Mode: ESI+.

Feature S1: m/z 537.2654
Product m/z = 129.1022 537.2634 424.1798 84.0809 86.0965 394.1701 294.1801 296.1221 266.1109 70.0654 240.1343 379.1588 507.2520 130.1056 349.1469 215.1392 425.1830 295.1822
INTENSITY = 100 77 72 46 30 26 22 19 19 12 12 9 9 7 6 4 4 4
annotation = [C6H13N2O+] [C22H38N6NaO8+ precursor] [C16H27N5NaO7+] [C5H10N+] [C5H12N+] [C15H25N5NaO6+] - [C11H19N3NaO5+] [C10H17N3NaO4+] [C4H8N+] [C11H18N3O3+] - [C21H36N6NaO7+ loss of CH2O] - - [C10H19N2O3+] - -
Call: Tentative composition C22H38N6NaO8+. Another ion of the same compound would help confirm this. Estimated probability 0.52. Retention time: 187 s.

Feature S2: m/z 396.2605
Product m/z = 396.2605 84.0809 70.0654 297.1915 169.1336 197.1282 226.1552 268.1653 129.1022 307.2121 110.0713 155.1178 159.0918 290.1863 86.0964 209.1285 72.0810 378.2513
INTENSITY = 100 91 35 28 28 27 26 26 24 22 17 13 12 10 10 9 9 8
annotation = [C19H34N5O4+ precursor] [C5H10N+] [C4H8N+] [C14H25N4O3+ loss of C5H9NO] [C9H17N2O+] [C10H17N2O2+] [C11H20N3O2+] [C13H22N3O3+] [C6H13N2O+] [C16H27N4O2+ loss of C3H7NO2] [C5H8N3+] [C8H15N2O+] [C10H11N2+] [C16H24N3O2+] [C5H12N+] [C11H17N2O2+] [C4H10N+] [C19H32N5O3+ loss of H2O]
Call: C19H34N5O4+; most likely C19H33N5O4 as [M+H]+. No structure assigned. Estimated probability 0.84. Retention time: 193 s.
Candidates for C19H33N5O4 [M+H]+, with the chance of each: CC1NC(=O)C(CCCCN)NC(=O)C2CCCN2C(=O)C(C(C)C)NC1=O (in silico) 0.10; CC1NC(=O)C(C(C)C)NC(=O)C2CCCN2C(=O)C(CCCCN)NC1=O (in silico) 0.07; none of these 0.83

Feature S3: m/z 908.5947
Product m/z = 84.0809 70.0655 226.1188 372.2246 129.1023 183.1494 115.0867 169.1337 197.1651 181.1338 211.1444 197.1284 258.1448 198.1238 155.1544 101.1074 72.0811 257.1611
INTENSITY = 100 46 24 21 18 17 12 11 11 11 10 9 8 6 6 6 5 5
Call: Small ions: 169.1337 C9H17N2O+, 155.1544 C9H19N2+, 129.1023 C6H13N2O+, 115.0867 C5H11N2O+, 101.1074 C5H13N2+, 84.0809 C5H10N+, 72.0811 C4H10N+, 70.0655 C4H8N+. Retention time: 200 s.

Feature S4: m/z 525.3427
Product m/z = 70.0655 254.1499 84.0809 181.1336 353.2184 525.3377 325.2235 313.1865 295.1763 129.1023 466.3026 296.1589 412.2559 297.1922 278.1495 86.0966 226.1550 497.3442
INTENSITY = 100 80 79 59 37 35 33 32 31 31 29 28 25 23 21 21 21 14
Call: Small ions: 129.1023 C6H13N2O+, 86.0966 C5H12N+, 84.0809 C5H10N+, 70.0655 C4H8N+. Retention time: 204 s.

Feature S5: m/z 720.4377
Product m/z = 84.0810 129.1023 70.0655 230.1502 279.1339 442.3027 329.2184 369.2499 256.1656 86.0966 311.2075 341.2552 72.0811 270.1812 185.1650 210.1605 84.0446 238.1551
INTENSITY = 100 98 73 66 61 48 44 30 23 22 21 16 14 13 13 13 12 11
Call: Small ions: 129.1023 C6H13N2O+, 86.0966 C5H12N+, 84.0810 C5H10N+, 84.0446 C4H6NO+, 72.0811 C4H10N+, 70.0655 C4H8N+. Retention time: 225 s.

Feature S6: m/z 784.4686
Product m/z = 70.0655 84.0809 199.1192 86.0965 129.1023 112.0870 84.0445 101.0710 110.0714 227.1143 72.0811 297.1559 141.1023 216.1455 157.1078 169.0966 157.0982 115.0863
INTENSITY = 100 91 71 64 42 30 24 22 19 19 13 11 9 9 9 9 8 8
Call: Small ions: 157.1078 C6H13N4O+, 141.1023 C7H13N2O+, 129.1023 C6H13N2O+, 115.0863 C5H11N2O+, 112.0870 C5H10N3+, 110.0714 C5H8N3+, 101.0710 C4H9N2O+, 86.0965 C5H12N+, 84.0809 C5H10N+, 84.0445 C4H6NO+, 72.0811 C4H10N+, 70.0655 C4H8N+. Retention time: 229 s.

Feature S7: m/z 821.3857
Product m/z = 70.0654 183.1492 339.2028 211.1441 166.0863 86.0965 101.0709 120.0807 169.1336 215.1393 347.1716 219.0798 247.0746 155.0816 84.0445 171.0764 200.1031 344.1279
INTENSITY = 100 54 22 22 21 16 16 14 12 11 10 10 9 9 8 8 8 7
annotation = [C4H8N+] [C10H19N2O+] - - - [C5H12N+] [C4H9N2O+] [C8H10N+] [C9H17N2O+] [C10H19N2O3+] - - - [C7H11N2O2+] [C4H6NO+] [C7H11N2O3+] [C8H14N3O3+] -
Call: [M+H]+ of C37H56N8O11S; a weak lead is CCC(C)C(NC(=O)C1CCCN1C(=O)C(CCSC)NC(=O)C(N)CC(=O)O)C(=O)NC(CCC(N)=O)C(=O)NC(C)C(=O)NC(Cc1ccccc1)C(=O)O or something close to it. Class: Carboxylic acids and derivatives. Estimated probability 0.51. Retention time: 270 s.
Candidates for C37H56N8O11S [M+H]+, with the chance of each: CCC(C)C(NC(=O)C1CCCN1C(=O)C(CCSC)NC(=O)C(N)CC(=O)O)C(=O)NC(CCC(N)=O)C(=O)NC(C)C(=O)NC(Cc1ccccc1)C(=O)O 0.20; none of these 0.80

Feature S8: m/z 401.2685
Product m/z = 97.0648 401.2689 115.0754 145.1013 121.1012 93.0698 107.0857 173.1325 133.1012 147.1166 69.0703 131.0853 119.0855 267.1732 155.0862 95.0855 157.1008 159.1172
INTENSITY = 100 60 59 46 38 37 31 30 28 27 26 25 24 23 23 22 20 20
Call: Small ions: 173.1325 C13H17+, 159.1172 C12H15+, 157.1008 C12H13+, 155.0862 C12H11+, 147.1166 C11H15+, 145.1013 C11H13+, 133.1012 C10H13+, 131.0853 C10H11+, 121.1012 C9H13+, 119.0855 C9H11+, 115.0754 C6H11O2+, 107.0857 C8H11+, 97.0648 C6H9O+, 95.0855 C7H11+, 93.0698 C7H9+, 69.0703 C5H9+. Retention time: 313 s.

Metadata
Species: Escherichia coli
Instrument: Q Exactive
Preparation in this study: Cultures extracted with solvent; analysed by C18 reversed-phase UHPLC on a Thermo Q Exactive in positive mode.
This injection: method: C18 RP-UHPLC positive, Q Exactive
Data set: cheese cultures - Jan 2018
